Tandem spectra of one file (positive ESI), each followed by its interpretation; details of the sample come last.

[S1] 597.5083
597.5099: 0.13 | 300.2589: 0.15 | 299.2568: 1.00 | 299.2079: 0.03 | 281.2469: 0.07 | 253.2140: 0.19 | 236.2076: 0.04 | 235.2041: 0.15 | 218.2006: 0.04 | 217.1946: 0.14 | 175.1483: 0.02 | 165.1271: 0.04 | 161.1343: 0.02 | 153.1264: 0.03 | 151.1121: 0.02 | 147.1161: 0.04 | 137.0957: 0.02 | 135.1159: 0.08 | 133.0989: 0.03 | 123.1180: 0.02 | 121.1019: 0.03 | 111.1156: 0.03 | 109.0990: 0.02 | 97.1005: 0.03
Tentative composition C36H69O6+. RT = 683 s

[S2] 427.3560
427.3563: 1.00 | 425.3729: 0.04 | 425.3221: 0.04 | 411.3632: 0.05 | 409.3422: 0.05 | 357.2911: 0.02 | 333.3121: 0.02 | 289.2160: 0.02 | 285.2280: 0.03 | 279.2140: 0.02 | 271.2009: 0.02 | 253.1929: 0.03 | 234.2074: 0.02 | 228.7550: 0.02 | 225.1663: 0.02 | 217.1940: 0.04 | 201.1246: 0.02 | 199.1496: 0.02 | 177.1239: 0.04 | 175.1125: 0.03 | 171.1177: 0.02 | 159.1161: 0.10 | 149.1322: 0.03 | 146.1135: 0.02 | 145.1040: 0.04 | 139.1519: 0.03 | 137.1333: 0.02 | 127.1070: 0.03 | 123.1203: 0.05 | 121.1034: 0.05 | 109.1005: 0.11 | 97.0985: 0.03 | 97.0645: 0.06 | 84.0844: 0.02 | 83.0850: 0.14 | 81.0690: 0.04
Ion formula C29H47O2+; adduct and structure open. RT = 683 s

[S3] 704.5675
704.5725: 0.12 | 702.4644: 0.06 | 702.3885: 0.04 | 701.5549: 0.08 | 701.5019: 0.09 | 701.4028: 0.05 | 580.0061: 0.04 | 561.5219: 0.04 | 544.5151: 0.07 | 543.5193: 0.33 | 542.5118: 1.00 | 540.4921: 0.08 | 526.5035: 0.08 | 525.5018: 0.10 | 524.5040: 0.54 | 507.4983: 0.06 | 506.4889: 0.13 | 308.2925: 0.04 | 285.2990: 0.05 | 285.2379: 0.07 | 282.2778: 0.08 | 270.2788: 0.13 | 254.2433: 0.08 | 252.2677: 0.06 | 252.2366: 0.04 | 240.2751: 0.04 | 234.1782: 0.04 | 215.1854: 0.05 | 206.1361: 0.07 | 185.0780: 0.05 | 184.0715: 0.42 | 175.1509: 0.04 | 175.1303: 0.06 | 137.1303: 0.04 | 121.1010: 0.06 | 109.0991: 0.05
Precursor loses C6H10O5 to 542.5118, C6H12O6 to 524.5040. Small ions: 121.1010 C9H13+. No formula scored well. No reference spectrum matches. RT = 689 s

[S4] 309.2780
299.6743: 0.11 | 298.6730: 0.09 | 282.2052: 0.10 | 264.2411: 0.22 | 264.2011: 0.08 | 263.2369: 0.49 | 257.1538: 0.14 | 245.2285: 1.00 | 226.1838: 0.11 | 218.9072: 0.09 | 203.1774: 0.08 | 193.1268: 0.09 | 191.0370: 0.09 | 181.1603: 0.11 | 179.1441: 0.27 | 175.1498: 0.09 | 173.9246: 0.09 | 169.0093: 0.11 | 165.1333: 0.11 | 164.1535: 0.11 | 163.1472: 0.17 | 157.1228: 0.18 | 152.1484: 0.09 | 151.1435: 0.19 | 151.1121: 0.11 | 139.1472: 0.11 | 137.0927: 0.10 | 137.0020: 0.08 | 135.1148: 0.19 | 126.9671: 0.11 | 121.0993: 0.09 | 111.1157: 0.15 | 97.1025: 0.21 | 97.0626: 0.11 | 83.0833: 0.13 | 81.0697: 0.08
Precursor loses C2H6O to 263.2369. Ion formula C20H37O2+; adduct and structure open. This scan alone may not settle the call. RT = 690 s

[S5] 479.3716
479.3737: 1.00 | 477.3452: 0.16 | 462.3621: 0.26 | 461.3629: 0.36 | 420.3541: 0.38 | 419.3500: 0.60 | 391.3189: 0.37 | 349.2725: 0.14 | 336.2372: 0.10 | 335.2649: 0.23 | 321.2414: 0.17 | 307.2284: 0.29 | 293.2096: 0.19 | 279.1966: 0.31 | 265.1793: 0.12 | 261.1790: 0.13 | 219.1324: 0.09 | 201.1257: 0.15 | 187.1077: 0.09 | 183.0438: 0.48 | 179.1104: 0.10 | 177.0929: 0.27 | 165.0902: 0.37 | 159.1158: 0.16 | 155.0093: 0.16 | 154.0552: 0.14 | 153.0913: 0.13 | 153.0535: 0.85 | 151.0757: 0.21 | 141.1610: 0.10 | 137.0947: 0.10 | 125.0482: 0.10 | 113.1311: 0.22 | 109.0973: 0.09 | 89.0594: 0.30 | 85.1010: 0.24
Precursor loses C2H4O2 to 419.3500. Likely formula C29H50O5 ([M+H]+, ion C29H51O5+). RT = 693 s

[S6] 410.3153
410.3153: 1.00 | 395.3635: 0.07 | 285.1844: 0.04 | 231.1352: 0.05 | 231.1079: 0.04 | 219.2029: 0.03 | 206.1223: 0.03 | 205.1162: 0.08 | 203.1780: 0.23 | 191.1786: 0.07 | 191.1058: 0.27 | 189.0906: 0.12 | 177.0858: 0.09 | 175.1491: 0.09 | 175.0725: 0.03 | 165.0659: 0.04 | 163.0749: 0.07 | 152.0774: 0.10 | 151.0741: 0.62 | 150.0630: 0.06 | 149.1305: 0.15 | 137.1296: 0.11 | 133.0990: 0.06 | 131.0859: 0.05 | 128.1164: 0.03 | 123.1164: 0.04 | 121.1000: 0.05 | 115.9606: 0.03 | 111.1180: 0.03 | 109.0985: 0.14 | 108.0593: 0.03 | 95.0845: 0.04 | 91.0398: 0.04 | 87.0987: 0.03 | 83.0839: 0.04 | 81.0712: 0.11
Small ions: 131.0859 C10H11+, 123.1164 C9H15+, 121.1000 C9H13+, 95.0845 C7H11+. No formula scored well. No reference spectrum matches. RT = 693 s

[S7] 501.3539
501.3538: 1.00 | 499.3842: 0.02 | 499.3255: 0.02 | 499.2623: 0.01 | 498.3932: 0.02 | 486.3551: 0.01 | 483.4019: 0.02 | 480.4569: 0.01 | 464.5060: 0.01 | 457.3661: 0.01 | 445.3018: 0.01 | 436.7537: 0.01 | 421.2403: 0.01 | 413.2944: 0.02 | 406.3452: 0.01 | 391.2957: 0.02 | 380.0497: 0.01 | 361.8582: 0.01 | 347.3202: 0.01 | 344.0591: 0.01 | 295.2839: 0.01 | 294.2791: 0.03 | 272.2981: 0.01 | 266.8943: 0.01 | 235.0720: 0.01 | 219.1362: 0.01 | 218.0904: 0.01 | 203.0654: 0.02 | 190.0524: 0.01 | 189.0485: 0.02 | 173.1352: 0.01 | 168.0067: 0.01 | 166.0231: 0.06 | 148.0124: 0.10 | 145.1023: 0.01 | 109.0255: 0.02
Ion formula C29H50NaO5+; adduct and structure open. Another ion of the same compound would help confirm this. RT = 694 s

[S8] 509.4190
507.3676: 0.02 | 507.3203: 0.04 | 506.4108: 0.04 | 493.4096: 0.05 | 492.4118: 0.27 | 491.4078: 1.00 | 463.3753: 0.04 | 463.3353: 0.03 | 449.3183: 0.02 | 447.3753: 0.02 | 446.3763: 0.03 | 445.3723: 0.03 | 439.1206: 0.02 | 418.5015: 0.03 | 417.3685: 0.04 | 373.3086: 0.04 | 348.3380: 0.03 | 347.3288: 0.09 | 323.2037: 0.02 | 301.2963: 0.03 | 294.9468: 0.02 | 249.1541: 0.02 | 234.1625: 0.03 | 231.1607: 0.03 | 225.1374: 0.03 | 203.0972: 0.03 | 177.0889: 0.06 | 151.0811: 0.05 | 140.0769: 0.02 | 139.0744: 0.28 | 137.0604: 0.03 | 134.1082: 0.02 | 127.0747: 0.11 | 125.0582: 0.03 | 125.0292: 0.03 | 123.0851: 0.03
Precursor loses H2O to 491.4078. Likely formula C31H56O5 ([M+H]+, ion C31H57O5+). RT = 695 s

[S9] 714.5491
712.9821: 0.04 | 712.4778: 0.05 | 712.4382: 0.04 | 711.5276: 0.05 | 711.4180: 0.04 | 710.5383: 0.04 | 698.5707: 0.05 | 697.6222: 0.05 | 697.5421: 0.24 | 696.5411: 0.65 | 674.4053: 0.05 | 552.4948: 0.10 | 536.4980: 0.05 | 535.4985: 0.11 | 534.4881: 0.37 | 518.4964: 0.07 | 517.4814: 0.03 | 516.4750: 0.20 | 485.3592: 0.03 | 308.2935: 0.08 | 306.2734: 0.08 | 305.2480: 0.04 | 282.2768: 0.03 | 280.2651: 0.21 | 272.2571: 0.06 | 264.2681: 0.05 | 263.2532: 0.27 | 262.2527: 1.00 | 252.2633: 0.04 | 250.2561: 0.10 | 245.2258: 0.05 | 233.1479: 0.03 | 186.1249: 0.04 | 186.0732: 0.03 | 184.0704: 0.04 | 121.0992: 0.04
Precursor loses C6H10O5 to 552.4948, C6H12O6 to 534.4881. Tentatively the lipid HexCer 34:2;O3 (C40H75NO9, [M+H]+). RT = 698 s

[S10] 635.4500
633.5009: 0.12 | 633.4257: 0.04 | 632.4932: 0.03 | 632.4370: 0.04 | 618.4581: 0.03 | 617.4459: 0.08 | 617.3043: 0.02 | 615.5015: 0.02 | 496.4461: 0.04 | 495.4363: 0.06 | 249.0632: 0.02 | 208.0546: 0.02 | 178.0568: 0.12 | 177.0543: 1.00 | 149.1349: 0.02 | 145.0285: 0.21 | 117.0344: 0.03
Tentative composition C37H63O8+. This scan alone may not settle the call. RT = 698 s.
Ranked candidates for C37H62O8 [M+H]+: 24% COc1cc(C=CC(=O)OCCCCCCCCCCCCCCCCCCCCCCCC(=O)OCC(O)CO)ccc1O; 76% other

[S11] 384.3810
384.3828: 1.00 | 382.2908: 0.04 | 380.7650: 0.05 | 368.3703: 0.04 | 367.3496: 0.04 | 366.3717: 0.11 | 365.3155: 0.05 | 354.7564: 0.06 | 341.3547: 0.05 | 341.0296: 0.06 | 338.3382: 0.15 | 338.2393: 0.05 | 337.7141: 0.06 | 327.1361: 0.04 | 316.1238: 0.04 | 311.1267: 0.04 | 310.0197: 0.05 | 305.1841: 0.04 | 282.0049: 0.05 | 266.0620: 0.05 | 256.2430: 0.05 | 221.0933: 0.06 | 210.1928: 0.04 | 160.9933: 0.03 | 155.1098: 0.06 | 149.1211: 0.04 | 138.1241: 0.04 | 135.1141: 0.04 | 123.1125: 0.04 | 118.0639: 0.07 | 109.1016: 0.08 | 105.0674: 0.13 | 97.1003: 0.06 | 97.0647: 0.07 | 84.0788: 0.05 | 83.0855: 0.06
Precursor loses C2H6O to 338.3382. Tentative composition C24H50NO2+. RT = 703 s

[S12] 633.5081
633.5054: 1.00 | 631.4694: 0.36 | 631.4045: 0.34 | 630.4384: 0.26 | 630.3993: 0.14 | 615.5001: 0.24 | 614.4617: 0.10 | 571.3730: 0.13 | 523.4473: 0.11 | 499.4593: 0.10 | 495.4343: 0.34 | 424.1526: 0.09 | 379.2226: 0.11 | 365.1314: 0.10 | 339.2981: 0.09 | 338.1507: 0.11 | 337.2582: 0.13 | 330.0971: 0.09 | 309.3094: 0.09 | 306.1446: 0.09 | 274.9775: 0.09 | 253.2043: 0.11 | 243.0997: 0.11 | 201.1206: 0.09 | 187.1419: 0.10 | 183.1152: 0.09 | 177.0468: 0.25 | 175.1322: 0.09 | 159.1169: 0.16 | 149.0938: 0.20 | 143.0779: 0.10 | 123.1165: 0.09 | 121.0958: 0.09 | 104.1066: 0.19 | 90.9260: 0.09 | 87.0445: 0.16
Small ions: 159.1169 C12H15+, 123.1165 C9H15+, 121.0958 C4H13N2O2+, 104.1066 C5H14NO+, 87.0445 C4H7O2+. No formula scored well. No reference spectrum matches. RT = 706 s

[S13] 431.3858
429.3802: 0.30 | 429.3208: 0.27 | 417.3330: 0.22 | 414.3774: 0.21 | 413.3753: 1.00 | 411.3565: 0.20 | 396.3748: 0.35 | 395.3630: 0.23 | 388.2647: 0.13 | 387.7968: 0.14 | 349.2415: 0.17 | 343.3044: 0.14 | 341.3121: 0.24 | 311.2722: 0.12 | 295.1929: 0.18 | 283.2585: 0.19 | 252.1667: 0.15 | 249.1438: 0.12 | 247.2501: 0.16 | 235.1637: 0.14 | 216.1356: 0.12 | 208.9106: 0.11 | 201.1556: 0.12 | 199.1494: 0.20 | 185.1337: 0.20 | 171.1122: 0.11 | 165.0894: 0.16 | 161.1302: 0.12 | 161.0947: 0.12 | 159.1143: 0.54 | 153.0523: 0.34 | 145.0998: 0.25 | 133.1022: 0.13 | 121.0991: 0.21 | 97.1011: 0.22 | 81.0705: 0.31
Precursor loses H2O to 413.3753, 2 H2O to 395.3630. Tentative composition C29H51O2+. Some main peaks are unassigned, so the spectrum may be mixed. RT = 707 s

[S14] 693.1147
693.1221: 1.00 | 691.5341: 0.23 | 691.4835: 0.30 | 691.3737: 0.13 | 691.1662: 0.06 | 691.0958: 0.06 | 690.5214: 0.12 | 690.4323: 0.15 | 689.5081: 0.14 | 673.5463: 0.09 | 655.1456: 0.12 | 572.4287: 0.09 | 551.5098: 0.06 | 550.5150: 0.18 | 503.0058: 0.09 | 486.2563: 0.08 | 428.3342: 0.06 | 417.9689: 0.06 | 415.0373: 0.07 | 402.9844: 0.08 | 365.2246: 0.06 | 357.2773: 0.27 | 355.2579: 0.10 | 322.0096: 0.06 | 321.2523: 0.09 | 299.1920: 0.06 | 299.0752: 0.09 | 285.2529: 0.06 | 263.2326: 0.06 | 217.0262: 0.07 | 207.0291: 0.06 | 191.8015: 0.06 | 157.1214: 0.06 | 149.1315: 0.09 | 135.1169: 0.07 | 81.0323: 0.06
Small ions: 149.1315 C11H17+, 135.1169 C10H15+. No formula scored well. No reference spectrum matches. RT = 711 s

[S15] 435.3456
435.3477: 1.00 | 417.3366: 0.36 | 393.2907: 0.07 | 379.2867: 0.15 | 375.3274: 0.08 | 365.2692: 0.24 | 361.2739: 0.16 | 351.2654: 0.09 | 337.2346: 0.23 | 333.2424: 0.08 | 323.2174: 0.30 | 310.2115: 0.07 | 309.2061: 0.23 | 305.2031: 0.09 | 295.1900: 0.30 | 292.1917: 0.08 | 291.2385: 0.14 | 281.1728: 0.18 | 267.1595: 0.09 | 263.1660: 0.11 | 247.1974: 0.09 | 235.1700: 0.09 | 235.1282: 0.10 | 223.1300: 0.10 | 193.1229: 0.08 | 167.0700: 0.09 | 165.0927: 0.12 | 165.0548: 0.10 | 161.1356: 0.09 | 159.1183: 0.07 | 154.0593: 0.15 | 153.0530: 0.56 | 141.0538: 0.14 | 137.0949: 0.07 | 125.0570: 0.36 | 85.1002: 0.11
Tentative composition C27H47O4+. RT = 711 s

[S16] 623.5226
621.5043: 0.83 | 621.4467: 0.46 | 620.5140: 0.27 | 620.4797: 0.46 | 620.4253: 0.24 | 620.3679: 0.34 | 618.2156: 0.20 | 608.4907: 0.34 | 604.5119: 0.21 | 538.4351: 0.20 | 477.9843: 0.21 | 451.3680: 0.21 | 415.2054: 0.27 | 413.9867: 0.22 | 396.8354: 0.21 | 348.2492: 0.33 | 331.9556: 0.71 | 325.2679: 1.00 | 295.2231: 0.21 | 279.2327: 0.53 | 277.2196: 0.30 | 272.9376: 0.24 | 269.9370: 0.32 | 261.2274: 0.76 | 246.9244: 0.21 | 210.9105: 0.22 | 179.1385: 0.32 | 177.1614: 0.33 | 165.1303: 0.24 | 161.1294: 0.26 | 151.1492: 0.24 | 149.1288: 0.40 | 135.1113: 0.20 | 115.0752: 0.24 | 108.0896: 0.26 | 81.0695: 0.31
Tentative composition C38H71O6+. This scan alone may not settle the call. RT = 712 s

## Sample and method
Species: Mus musculus
Instrument: maXis
Study design: Metabolomics of a mouse model of autism induced by maternal immune stimulation (poly I:C) in pregnant mice, with offspring or dams carrying or not Streptococcus colonization. Many tissues and biofluids (feces, brain, liver, placenta, intestine, serum, urine) were sampled.
Material: feces
Title: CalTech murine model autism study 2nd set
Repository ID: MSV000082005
